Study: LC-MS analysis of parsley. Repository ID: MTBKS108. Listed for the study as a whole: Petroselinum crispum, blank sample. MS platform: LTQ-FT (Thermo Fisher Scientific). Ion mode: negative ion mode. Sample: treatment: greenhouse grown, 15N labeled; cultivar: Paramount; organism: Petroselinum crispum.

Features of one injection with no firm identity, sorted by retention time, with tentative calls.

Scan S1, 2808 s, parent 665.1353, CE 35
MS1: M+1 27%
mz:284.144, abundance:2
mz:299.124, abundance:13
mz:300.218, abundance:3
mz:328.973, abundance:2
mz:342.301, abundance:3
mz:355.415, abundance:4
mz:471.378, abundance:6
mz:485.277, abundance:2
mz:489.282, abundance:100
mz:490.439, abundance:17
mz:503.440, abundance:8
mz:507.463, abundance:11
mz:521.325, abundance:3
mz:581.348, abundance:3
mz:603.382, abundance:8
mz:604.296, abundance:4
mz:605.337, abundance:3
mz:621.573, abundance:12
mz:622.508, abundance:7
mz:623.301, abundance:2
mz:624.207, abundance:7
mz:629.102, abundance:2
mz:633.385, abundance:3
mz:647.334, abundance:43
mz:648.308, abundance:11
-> Tentative composition C29H29O18-. This scan alone may not settle the call. Much of the strong signal is not assigned to this ion.

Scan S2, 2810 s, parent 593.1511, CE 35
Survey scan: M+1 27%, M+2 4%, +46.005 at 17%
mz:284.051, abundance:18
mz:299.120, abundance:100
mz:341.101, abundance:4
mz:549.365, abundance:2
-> Tentative composition C27H29O15-. Another ion of the same compound would help confirm this. Much of the strong signal is not assigned to this ion.

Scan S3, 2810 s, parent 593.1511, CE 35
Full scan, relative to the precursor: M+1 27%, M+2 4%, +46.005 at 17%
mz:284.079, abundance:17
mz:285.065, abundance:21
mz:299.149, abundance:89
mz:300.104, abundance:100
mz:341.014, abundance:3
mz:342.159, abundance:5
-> Tentative composition C27H29O15-. Another ion of the same compound would help confirm this.

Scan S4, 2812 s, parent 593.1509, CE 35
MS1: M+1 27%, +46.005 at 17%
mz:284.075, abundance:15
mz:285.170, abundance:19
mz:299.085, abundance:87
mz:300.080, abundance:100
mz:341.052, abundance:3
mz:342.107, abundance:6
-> Likely formula C27H30O15 ([M-H]-, ion C27H29O15-). This scan alone may not settle the call. (p = 0.82).
Peaks:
300.080 C20H12O3-•
Candidates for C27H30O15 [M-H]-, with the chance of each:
COc1cc(-c2cc(=O)c3c(O)cc(OC4OC(CO)C(O)C(O)C4OC4OC(CO)C(O)C4O)cc3o2)ccc1O: 0.15
3'-Methoxyapiin, COc1cc(-c2cc(=O)c3c(O)cc(OC4OC(CO)C(O)C(O)C4OC4OCC(O)(CO)C4O)cc3o2)ccc1O: 0.07
COc1ccc(-c2cc(=O)c3c(O)cc(OC4OC(COC5OCC(O)C(O)C5O)C(O)C(O)C4O)cc3o2)cc1O: 0.04
COc1c(OC2OC(COC3OCC(O)(CO)C3O)C(O)C(O)C2O)cc2occ(-c3ccc(O)cc3)c(=O)c2c1O: 0.04
COc1cc(-c2coc3c(OC4OC(COC5OCC(O)(CO)C5O)C(O)C(O)C4O)c(O)ccc3c2=O)ccc1O: 0.03
other: 0.67

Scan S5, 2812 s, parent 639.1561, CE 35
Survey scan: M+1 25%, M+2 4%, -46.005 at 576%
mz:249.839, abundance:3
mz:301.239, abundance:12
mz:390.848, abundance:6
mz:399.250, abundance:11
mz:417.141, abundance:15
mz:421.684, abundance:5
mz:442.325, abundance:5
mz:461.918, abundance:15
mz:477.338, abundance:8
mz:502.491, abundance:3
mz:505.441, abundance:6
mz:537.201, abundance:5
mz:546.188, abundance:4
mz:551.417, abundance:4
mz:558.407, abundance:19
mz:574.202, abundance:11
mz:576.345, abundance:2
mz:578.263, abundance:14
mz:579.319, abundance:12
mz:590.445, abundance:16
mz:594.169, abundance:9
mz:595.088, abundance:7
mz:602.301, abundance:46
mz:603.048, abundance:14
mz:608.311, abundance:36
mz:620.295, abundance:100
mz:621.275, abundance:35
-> Tentative composition C28H31O17-. Much of the strong signal is not assigned to this ion.

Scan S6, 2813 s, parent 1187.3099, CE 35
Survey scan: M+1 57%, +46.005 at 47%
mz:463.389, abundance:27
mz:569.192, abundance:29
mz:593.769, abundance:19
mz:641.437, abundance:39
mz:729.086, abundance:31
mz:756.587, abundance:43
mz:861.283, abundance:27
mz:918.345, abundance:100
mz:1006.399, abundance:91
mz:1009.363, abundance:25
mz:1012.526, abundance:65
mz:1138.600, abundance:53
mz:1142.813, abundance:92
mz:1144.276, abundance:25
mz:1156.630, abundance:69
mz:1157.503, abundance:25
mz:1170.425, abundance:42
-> Tentative composition C54H59O30-. Much of the strong signal is not assigned to this ion.

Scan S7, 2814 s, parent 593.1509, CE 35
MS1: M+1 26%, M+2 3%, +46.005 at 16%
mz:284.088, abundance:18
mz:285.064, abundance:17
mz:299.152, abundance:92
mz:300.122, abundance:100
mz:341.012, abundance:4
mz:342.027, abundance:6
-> Tentative composition C27H29O15-. Another ion of the same compound would help confirm this.

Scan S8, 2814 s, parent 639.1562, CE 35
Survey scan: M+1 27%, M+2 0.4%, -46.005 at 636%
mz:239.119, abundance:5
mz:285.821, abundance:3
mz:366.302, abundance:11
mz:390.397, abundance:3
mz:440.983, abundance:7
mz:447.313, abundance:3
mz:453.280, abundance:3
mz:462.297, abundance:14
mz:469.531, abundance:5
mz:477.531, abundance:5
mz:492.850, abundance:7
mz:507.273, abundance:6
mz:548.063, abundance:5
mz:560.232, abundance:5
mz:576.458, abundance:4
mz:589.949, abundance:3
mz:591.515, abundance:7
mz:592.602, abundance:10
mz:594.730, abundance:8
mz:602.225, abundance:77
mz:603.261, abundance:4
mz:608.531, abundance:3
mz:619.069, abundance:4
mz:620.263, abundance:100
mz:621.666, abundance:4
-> Tentative composition C28H31O17-. Much of the strong signal is not assigned to this ion.

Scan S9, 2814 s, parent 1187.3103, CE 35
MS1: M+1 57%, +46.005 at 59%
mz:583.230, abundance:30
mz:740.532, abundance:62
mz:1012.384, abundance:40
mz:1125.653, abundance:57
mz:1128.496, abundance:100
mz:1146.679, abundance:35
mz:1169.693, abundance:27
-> Tentative composition C54H59O30-. Much of the strong signal is not assigned to this ion.

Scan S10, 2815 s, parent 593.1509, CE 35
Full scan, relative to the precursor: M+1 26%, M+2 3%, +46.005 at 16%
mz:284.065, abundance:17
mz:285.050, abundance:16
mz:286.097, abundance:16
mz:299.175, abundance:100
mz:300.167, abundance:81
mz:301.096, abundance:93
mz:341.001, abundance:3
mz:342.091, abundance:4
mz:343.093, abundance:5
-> Tentative composition C27H29O15-. Another ion of the same compound would help confirm this. Much of the strong signal is not assigned to this ion.

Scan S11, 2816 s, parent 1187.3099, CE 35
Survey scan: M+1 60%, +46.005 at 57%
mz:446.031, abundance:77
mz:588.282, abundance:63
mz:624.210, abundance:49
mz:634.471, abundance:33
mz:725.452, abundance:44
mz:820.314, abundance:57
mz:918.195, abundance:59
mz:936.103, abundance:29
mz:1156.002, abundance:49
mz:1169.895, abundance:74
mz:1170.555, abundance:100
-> Tentative composition C54H59O30-. This scan alone may not settle the call. Much of the strong signal is not assigned to this ion.

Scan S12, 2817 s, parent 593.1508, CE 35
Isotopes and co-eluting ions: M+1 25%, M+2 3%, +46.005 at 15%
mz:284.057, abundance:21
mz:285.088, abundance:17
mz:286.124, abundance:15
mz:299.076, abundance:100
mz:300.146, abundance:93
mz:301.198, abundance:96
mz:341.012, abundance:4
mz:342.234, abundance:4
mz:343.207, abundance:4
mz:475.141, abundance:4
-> Tentative composition C27H29O15-. Another ion of the same compound would help confirm this.

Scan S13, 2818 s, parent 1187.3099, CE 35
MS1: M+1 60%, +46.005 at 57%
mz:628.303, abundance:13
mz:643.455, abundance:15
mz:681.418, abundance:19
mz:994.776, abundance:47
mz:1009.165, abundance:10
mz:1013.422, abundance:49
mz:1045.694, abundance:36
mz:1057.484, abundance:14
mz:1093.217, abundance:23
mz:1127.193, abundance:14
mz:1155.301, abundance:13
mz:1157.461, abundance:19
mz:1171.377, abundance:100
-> Tentative composition C54H59O30-. Much of the strong signal is not assigned to this ion.

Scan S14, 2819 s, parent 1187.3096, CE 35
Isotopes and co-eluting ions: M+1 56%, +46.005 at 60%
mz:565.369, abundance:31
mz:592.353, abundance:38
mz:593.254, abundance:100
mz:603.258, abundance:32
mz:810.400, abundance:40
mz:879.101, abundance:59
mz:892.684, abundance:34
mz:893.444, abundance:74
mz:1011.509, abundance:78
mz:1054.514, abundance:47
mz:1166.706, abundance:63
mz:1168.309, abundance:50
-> Tentative composition C54H59O30-. This scan alone may not settle the call. Much of the strong signal is not assigned to this ion.

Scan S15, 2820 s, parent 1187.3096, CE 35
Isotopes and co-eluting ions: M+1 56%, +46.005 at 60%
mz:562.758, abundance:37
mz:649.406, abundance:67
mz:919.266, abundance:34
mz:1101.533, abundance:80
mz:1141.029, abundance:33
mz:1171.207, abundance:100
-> Tentative composition C54H59O30-. Much of the strong signal is not assigned to this ion.

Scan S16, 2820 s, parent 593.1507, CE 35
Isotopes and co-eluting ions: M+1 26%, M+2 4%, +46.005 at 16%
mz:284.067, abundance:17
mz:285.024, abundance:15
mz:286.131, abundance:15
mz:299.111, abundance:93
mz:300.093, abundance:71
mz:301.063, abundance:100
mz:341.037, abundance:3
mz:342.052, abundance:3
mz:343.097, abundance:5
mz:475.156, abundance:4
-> Tentative composition C27H29O15-. Another ion of the same compound would help confirm this.
